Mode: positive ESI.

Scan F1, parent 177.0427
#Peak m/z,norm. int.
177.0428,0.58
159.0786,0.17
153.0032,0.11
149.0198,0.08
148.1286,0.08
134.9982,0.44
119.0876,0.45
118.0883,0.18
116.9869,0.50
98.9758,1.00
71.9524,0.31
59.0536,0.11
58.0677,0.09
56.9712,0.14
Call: Probably not a sample metabolite as such: calcium adduct ion, CaC3H11N3O3+. (p = 0.63). tR 0.1 min.

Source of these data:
Organism: Mus musculus
Run details: treatment: maternal Western diet plus BPA; material: plasma; time: 10 months
Dataset: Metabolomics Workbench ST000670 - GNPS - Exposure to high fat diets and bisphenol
